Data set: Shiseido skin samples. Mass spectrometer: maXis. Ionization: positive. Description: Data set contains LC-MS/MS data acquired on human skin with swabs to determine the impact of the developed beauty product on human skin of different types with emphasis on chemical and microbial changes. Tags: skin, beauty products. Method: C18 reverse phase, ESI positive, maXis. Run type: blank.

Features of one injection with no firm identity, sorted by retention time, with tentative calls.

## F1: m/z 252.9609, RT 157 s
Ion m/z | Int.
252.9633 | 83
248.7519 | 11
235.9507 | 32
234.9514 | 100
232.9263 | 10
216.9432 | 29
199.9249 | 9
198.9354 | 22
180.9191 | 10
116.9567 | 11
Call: Reads as inorganic or metal-containing ion.

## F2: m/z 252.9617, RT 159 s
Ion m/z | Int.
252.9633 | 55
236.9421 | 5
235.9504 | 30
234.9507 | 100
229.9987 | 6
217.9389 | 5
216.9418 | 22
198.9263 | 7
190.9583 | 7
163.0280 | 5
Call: Reads as inorganic or metal-containing ion.

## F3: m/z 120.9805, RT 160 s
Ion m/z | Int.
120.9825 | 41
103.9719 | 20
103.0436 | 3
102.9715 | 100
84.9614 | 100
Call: Reads as inorganic or metal-containing ion. A better scan would help confirm this.

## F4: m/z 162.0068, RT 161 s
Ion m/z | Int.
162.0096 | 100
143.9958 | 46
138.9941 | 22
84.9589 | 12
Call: Reads as inorganic or metal-containing ion. A better scan would help confirm this.

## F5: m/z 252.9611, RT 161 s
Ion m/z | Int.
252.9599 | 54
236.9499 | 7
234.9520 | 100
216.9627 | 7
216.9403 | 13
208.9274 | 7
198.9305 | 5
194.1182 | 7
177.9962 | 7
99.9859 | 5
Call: Reads as inorganic or metal-containing ion.

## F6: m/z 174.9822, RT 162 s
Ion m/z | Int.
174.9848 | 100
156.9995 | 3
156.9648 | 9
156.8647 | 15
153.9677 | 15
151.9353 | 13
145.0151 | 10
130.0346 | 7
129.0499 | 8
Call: Reads as inorganic or metal-containing ion. A better scan would help confirm this.

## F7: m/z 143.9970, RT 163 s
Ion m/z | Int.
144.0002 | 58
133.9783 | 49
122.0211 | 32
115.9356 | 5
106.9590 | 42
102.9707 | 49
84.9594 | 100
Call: Reads as inorganic or metal-containing ion.

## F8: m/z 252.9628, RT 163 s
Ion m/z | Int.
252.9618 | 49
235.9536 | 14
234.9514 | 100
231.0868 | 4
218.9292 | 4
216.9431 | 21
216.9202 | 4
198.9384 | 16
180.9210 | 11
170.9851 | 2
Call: Reads as inorganic or metal-containing ion.

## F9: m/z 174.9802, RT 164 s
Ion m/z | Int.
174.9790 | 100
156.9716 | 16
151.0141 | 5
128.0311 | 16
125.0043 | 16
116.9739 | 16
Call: Reads as inorganic or metal-containing ion. A better scan would help confirm this.

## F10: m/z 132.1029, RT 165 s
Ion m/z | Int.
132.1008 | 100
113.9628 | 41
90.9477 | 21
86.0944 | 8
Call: Ion formula probably C6H14NO2+.

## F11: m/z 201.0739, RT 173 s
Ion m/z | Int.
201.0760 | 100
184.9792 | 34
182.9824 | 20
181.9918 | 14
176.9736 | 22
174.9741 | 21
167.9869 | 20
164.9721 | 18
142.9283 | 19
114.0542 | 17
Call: Reads as inorganic or metal-containing ion. A better scan would help confirm this.

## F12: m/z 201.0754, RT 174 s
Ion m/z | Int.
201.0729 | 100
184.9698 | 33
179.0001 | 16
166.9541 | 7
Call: Reads as inorganic or metal-containing ion. A better scan would help confirm this.

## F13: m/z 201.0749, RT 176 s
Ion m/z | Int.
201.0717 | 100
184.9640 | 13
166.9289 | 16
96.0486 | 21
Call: Reads as inorganic or metal-containing ion. A better scan would help confirm this.

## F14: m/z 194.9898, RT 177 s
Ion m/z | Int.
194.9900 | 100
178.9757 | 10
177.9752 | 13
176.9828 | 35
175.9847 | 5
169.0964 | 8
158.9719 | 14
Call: Reads as inorganic or metal-containing ion.

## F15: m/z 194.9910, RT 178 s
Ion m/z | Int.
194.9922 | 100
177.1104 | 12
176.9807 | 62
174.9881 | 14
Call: Likely formula C6H4O6 ([M+Na]+, ion C6H4NaO6+). A better scan would help confirm this.
Possible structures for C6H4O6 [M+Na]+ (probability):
Tetrahydroxyquinone, O=C1C(O)=C(O)C(=O)C(O)=C1O 0.20
3,5-dihydroxy-4-oxo-4H-pyran-2-carboxylic acid, O=C(O)c1occ(O)c(=O)c1O 0.09
4-hydroxyfuran-2,3-dicarboxylic acid, O=C(O)c1occ(O)c1C(=O)O 0.06
3-hydroxyfuran-2,4-dicarboxylic acid, O=C(O)c1coc(C(=O)O)c1O (in silico) 0.03
not listed 0.62

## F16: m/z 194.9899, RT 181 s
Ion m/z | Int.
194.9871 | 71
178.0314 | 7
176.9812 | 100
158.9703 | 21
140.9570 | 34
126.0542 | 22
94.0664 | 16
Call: Neutral losses: 2 H2O to 158.9703, 3 H2O to 140.9570. No confident formula. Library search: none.

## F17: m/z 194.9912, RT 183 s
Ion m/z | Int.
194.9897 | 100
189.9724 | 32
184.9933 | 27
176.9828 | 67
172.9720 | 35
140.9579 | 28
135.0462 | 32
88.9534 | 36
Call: Ion formula probably C6H4NaO6+. A better scan would help confirm this.

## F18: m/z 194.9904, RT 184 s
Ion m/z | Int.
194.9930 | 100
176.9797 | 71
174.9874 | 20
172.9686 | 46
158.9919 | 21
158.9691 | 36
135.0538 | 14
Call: Neutral losses: H2O to 176.9797, 2 H2O to 158.9691. No confident formula. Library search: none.

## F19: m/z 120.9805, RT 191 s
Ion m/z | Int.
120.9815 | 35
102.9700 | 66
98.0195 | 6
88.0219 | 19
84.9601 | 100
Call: Reads as inorganic or metal-containing ion. A better scan would help confirm this.

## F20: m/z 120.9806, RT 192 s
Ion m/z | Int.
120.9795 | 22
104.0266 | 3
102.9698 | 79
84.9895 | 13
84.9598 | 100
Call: Reads as inorganic or metal-containing ion. A better scan would help confirm this.

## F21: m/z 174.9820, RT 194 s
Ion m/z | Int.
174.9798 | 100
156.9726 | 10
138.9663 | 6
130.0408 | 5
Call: Reads as inorganic or metal-containing ion. A better scan would help confirm this.

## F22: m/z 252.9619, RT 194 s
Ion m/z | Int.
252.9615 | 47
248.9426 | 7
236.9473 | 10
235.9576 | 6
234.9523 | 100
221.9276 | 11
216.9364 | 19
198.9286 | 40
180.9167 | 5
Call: Reads as inorganic or metal-containing ion.

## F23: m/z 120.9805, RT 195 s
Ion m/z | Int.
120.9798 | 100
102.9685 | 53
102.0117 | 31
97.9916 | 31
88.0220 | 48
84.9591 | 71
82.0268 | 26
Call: Reads as inorganic or metal-containing ion. A better scan would help confirm this.

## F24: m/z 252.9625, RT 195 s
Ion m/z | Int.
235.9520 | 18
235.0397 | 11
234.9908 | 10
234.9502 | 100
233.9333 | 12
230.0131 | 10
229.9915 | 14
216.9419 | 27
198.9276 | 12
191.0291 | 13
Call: Reads as inorganic or metal-containing ion.

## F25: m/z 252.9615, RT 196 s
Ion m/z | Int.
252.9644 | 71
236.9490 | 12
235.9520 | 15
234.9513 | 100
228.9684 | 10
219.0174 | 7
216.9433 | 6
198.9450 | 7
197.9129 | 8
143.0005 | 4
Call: Reads as inorganic or metal-containing ion.

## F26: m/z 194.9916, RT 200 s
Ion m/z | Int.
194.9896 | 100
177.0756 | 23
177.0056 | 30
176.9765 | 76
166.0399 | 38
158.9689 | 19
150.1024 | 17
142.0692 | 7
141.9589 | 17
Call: Reads as inorganic or metal-containing ion. A better scan would help confirm this.

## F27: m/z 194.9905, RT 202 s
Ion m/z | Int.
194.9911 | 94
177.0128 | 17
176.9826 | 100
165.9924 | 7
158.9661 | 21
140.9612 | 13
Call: Reads as inorganic or metal-containing ion.

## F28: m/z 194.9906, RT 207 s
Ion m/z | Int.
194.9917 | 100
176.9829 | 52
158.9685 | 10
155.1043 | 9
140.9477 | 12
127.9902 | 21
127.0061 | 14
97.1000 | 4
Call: Ion formula probably C6H4NaO6+. A better scan would help confirm this.

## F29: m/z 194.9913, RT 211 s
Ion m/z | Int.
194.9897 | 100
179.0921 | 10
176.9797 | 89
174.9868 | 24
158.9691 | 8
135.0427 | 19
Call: Ion formula probably C6H4NaO6+. A better scan would help confirm this.
Possible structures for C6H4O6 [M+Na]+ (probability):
Tetrahydroxyquinone, O=C1C(O)=C(O)C(=O)C(O)=C1O 0.07
3-hydroxyfuran-2,4-dicarboxylic acid, O=C(O)c1coc(C(=O)O)c1O (in silico) 0.06
not listed 0.87

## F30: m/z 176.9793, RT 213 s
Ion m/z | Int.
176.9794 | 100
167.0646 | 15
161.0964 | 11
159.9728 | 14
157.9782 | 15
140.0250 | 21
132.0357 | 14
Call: Ion formula probably C6H2NaO5+. This ion alone may not settle the call.

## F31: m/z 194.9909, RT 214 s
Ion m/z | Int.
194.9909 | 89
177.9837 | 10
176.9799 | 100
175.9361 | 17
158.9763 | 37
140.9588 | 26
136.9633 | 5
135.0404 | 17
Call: Ion formula probably C6H4NaO6+. A better scan would help confirm this.

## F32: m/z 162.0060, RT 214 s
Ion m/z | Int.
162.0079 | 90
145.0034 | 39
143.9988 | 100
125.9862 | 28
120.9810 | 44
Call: Reads as inorganic or metal-containing ion. A better scan would help confirm this.

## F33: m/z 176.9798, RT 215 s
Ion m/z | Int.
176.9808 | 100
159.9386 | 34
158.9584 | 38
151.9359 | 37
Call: Ion formula probably C6H2NaO5+. This ion alone may not settle the call. Much of the strong signal is not assigned to this ion.

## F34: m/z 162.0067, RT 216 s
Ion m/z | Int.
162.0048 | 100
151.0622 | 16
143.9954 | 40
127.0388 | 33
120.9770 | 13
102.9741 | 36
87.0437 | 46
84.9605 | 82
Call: Reads as inorganic or metal-containing ion. A better scan would help confirm this.
